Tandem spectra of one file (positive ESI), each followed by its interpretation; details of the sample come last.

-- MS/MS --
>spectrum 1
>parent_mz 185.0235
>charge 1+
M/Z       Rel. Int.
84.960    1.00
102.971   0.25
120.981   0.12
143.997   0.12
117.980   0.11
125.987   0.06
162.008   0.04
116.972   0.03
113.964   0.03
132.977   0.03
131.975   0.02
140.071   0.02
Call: Likely calcium adduct ion: CaC5H9N2O3+. (p = 0.93). RT 384 s.

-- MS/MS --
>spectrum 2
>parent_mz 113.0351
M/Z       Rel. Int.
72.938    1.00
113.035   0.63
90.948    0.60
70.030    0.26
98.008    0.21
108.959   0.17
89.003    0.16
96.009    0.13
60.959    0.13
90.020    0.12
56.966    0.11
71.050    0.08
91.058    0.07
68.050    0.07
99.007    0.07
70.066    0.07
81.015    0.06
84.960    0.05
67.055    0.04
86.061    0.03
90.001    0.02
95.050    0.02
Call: Main product ions: 96.009 C4H2NO2+, 70.030 C3H4NO+. Ion formula C4H5N2O2+; adduct and structure open. Much of the strong signal is not assigned to this ion. RT 386 s.

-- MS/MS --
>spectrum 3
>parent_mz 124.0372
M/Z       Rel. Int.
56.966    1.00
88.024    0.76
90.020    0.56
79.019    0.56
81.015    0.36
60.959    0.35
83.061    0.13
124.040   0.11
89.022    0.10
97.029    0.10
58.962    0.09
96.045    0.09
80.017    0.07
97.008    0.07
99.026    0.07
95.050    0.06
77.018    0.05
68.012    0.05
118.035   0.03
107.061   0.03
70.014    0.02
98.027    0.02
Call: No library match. No formula scored well. Small ions: 68.012 C3H2NO+. RT 381 s.

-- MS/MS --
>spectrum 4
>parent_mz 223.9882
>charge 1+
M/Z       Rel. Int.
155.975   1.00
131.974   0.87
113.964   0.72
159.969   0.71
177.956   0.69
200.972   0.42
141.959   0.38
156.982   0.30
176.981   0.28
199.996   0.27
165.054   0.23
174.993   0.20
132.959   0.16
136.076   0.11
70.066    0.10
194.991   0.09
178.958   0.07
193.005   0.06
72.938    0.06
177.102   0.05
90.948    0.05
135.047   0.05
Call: Reads as inorganic or metal-containing ion. (p = 0.80). RT 387 s.

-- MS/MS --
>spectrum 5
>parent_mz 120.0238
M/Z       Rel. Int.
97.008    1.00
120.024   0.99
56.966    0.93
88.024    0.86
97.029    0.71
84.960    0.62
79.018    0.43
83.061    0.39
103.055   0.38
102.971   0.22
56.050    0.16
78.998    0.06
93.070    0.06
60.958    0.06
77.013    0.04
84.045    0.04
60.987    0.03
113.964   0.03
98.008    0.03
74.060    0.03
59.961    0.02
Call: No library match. No formula scored well. RT 382 s.

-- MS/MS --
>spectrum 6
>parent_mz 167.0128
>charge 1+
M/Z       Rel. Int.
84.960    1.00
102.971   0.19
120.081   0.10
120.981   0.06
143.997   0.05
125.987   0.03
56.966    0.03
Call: Likely calcium adduct ion: CaC5H7N2O2+. (p = 0.86). RT 387 s.

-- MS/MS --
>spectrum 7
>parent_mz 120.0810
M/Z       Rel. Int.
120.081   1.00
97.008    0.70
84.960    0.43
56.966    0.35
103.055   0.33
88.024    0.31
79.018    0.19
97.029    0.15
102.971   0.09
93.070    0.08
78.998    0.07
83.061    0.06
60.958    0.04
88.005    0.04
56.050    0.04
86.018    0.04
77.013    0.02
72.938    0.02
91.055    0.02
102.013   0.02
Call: Ion formula C8H10N+; adduct and structure open. May be an in-source fragment. Much of the strong signal is not assigned to this ion. RT 382 s.

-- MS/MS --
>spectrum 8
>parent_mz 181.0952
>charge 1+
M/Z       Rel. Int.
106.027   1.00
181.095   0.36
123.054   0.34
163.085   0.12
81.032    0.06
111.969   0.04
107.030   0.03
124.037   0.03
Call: Assigned ions: 163.085 C7H12N2NaO+, 123.054 C4H8N2NaO+, 106.027 C4H5NNaO+. Ion formula probably C7H14N2NaO2+. (p = 0.68). RT 383 s.

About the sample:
Species: Equus caballus
Sample: material: blood plasma; method: dd-MS2 acquisition; health: equine metabolic syndrome (EMS treated group)
Dataset: Metabolomics Workbench ST000244 - GNPS - Metabolomic Diagnosis in Horse
